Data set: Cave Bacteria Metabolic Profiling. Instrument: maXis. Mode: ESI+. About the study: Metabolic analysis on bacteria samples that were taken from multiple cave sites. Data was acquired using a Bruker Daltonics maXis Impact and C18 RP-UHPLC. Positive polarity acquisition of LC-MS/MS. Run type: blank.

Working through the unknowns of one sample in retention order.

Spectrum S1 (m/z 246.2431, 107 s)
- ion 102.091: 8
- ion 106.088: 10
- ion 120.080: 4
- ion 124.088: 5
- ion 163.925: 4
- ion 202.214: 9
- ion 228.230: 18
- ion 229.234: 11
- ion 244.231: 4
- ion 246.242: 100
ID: Ion formula probably C14H32NO2+.

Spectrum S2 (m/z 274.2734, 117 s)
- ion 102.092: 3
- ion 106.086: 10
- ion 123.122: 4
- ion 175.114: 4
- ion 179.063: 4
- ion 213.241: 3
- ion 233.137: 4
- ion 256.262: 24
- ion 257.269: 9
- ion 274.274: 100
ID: Ion formula probably C16H36NO2+.

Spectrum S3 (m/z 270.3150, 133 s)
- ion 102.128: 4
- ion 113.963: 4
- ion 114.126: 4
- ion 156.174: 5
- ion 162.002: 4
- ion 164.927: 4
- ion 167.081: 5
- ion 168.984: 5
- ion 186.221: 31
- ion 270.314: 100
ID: Ion formula probably C18H40N+.

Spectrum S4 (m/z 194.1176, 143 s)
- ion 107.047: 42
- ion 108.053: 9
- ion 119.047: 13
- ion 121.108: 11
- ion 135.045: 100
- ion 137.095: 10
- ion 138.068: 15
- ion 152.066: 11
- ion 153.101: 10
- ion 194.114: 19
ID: Neutral losses: C3H9N to 135.045. Formula candidates: C11H16NO2+ (score 0.44, explains 46%). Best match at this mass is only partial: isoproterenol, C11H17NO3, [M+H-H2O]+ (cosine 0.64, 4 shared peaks).

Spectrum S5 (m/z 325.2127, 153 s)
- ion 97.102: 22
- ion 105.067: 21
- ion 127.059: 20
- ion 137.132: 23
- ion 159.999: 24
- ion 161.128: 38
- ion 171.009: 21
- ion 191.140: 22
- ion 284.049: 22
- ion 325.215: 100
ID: Ion formula probably C20H30NaO2+. Another ion of the same compound would help confirm this. Much of the strong signal is not assigned to this ion.

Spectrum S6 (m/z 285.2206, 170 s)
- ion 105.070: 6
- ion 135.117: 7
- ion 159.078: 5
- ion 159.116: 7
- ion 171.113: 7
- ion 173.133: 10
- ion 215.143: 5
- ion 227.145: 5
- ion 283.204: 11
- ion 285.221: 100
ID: Ion formula probably C20H29O+. Confidence 0.85.
Peaks:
- m/z 105.070 C8H9+
- m/z 135.117 C10H15+
- m/z 159.116 C12H15+
- m/z 173.133 C13H17+
- m/z 215.143 C15H19O+
- m/z 227.145 C16H19O+
- m/z 285.221 C20H29O+ precursor

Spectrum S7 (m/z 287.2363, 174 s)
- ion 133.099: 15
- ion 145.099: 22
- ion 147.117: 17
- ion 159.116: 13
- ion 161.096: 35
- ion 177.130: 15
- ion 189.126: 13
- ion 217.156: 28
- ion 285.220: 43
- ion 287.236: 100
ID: Composition C20H31O+; not identified further. Confidence 1.00.
Peaks:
- m/z 147.117 C11H15+
- m/z 159.116 C12H15+
- m/z 161.096 C11H13O+
- m/z 189.126 C13H17O+
- m/z 217.156 C15H21O+
- m/z 287.236 C20H31O+ precursor

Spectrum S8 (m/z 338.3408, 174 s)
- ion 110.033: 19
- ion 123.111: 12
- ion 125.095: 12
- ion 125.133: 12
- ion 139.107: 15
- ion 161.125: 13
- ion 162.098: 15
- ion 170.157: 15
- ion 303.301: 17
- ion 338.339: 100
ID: Ion formula probably C22H44NO+. A better scan would help confirm this. Much of the strong signal is not assigned to this ion.

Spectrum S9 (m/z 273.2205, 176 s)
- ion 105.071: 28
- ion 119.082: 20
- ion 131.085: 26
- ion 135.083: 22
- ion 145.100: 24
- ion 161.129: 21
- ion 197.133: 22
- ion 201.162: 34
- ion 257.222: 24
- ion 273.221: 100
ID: Ion formula probably C19H29O+. Much of the strong signal is not assigned to this ion.

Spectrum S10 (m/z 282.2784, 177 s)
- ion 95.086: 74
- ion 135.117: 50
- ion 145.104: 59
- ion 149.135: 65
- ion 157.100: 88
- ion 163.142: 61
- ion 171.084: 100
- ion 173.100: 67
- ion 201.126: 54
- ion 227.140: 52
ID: Ion formula probably C18H36NO+. A better scan would help confirm this. Much of the strong signal is not assigned to this ion.

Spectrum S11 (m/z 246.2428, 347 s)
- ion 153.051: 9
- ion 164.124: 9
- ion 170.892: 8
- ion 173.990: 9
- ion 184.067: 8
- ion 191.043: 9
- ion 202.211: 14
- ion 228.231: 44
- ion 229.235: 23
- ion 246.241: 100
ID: Ion formula probably C14H32NO2+.

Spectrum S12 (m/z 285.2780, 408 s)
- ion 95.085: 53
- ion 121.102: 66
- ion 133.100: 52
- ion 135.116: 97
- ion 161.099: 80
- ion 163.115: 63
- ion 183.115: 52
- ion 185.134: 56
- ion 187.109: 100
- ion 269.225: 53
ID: Ion formula probably C18H37O2+. A better scan would help confirm this.

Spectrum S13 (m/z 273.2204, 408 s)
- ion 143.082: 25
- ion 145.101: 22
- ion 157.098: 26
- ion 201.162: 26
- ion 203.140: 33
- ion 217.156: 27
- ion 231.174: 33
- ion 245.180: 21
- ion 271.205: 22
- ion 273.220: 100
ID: Ion formula probably C19H29O+. A better scan would help confirm this. Much of the strong signal is not assigned to this ion.

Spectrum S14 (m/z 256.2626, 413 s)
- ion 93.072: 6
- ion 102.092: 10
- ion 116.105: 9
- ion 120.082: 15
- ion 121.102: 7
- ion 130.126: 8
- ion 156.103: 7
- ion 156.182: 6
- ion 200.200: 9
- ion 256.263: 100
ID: Neutral losses: C4H8 to 200.200. Formula candidates: C16H34NO+ (score 0.27, explains 45%).

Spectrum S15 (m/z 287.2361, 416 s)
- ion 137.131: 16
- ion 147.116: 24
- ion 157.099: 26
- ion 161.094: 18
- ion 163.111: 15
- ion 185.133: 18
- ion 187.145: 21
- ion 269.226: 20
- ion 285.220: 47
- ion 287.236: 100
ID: Composition C20H31O+; not identified further.

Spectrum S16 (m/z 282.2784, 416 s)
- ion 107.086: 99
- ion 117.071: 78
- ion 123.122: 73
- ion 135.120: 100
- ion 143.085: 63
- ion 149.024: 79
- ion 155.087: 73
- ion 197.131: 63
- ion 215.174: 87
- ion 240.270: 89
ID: Ion formula probably C18H36NO+. A better scan would help confirm this. Much of the strong signal is not assigned to this ion.

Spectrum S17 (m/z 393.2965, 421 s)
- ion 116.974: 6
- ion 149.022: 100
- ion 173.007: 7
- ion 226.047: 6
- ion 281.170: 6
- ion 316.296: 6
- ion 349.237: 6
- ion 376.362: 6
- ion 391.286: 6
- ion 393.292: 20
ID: C22H42NaO4+; most likely C22H42O4 as [M+Na]+. No structure assigned. A better scan would help confirm this. Confidence 0.75.
Peaks:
- m/z 281.170 C14H26NaO4+
- m/z 349.237 C19H34NaO4+
Chance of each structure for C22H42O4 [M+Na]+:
- Dioctyl adipate, CCCCCCCCOC(=O)CCCCC(=O)OCCCCCCCC 0.16
- something else 0.84

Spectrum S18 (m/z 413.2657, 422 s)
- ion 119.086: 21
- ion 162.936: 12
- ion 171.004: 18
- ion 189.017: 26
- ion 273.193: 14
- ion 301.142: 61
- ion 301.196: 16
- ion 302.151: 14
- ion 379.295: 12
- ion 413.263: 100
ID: Ion formula probably C24H38NaO4+.

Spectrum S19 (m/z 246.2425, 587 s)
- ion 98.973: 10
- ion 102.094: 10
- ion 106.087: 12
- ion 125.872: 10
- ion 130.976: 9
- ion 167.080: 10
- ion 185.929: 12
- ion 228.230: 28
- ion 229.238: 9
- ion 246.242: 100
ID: Ion formula probably C14H32NO2+.

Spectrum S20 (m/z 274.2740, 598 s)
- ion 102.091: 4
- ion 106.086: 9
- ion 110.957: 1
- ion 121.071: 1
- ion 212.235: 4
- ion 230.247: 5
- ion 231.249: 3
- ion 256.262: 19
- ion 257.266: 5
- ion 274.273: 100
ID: Composition C16H36NO2+; not identified further. Confidence 0.94.
Peaks:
- m/z 102.091 C5H12NO+
- m/z 106.086 C4H12NO2+
- m/z 212.235 C14H30N+
- m/z 230.247 C14H32NO+
- m/z 256.262 C16H34NO+
- m/z 274.273 C16H36NO2+ precursor
Chance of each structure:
- Palmitic acid, CCCCCCCCCCCCCCCC(=O)O as [M+NH4]+ 0.24
- Lauryldiethanolamine, CCCCCCCCCCCCN(CCO)CCO as [M+H]+ 0.09
- something else 0.67

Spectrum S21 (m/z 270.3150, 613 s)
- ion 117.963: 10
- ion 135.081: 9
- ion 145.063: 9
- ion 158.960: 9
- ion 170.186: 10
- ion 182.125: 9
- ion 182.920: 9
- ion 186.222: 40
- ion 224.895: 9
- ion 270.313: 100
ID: Ion formula probably C18H40N+.

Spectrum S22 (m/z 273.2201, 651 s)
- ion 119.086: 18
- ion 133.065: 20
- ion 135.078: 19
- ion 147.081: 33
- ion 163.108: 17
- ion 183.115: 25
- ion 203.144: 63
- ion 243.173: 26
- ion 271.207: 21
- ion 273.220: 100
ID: Ion formula probably C19H29O+. Confidence 0.68.
Peaks:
- m/z 119.086 C9H11+
- m/z 133.065 C9H9O+
- m/z 147.081 C10H11O+
- m/z 203.144 C14H19O+
- m/z 243.173 C17H23O+
- m/z 273.220 C19H29O+ precursor

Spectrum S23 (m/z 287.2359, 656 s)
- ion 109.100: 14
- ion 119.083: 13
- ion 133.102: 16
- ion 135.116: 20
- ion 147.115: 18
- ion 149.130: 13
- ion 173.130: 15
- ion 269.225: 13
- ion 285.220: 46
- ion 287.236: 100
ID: Composition C20H31O+; not identified further. Confidence 1.00.
Peaks:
- m/z 109.100 C8H13+
- m/z 133.102 C10H13+
- m/z 135.116 C10H15+
- m/z 147.115 C11H15+
- m/z 269.225 C20H29+
- m/z 287.236 C20H31O+ precursor

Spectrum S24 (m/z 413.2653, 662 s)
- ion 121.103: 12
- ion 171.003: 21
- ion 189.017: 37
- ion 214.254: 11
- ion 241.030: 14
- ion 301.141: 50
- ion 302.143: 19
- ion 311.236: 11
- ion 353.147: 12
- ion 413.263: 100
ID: Ion formula probably C24H38NaO4+.

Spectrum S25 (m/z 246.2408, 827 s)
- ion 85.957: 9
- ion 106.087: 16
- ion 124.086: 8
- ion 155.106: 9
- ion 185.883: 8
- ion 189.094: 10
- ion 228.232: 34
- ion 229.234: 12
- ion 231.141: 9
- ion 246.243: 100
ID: Ion formula probably C14H32NO2+. A better scan would help confirm this.

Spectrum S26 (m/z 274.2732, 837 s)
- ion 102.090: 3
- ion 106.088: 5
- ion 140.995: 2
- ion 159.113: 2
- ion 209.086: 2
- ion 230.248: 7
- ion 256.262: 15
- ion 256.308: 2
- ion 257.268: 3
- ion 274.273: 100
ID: C16H36NO2+; most likely C16H35NO2 as [M+H]+. No structure assigned. Confidence 0.74.
Peaks:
- m/z 102.090 C5H12NO+
- m/z 106.088 C4H12NO2+
- m/z 230.248 C14H32NO+
- m/z 256.262 C16H34NO+
- m/z 274.273 C16H36NO2+ precursor
Chance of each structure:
- Palmitic acid, CCCCCCCCCCCCCCCC(=O)O as [M+NH4]+ 0.09
- Lauryldiethanolamine, CCCCCCCCCCCCN(CCO)CCO as [M+H]+ 0.04
- something else 0.87

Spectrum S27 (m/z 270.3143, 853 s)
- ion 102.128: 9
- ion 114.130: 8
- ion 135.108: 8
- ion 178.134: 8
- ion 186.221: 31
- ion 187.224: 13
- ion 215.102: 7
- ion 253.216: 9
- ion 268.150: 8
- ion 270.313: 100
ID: Ion formula probably C18H40N+.

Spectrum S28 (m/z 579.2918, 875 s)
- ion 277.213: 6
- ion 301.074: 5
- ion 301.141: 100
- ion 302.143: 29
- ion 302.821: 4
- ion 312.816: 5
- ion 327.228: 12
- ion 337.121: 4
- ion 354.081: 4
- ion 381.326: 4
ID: Ion formula probably C32H44NaO8+. Confidence 0.54.
Peaks:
- m/z 301.074 C16H13O6+
- m/z 327.228 C20H32NaO2+

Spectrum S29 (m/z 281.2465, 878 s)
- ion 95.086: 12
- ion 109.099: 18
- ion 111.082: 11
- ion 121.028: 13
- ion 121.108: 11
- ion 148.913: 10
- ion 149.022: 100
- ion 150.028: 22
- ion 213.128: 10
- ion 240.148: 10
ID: Low-mass fragments fit 111.082 C7H11O+, 95.086 C7H11+.

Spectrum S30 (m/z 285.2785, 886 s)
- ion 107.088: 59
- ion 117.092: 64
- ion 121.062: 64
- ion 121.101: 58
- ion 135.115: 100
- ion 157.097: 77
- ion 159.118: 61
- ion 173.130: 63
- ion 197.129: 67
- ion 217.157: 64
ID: Ion formula probably C18H37O2+. A better scan would help confirm this. Much of the strong signal is not assigned to this ion.

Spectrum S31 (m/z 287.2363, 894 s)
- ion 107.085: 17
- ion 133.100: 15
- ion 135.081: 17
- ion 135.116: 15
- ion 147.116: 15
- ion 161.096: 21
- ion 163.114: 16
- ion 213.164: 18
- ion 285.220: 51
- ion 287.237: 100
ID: Composition C20H31O+; not identified further. Confidence 1.00.
Peaks:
- m/z 107.085 C8H11+
- m/z 133.100 C10H13+
- m/z 135.081 C9H11O+
- m/z 135.116 C10H15+
- m/z 147.116 C11H15+
- m/z 161.096 C11H13O+
- m/z 213.164 C16H21+
- m/z 287.237 C20H31O+ precursor

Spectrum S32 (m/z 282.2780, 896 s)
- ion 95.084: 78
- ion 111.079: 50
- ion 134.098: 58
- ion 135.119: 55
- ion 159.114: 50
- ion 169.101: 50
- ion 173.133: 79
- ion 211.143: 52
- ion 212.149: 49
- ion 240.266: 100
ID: Ion formula probably C18H36NO+. Much of the strong signal is not assigned to this ion.

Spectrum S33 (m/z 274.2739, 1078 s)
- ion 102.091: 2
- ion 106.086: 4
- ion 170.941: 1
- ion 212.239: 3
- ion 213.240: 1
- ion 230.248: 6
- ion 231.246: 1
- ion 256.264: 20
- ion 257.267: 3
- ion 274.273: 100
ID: C16H36NO2+; most likely C16H35NO2 as [M+H]+. No structure assigned. Confidence 0.88.
Peaks:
- m/z 102.091 C5H12NO+
- m/z 106.086 C4H12NO2+
- m/z 212.239 C14H30N+
- m/z 230.248 C14H32NO+
- m/z 256.264 C16H34NO+
- m/z 274.273 C16H36NO2+ precursor
Chance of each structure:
- Palmitic acid, CCCCCCCCCCCCCCCC(=O)O as [M+NH4]+ 0.09
- Lauryldiethanolamine, CCCCCCCCCCCCN(CCO)CCO as [M+H]+ 0.05
- something else 0.86

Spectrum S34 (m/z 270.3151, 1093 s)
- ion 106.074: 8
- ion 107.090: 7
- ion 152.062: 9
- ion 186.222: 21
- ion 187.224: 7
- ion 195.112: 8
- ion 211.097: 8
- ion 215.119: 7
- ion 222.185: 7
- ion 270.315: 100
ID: Ion formula probably C18H40N+.
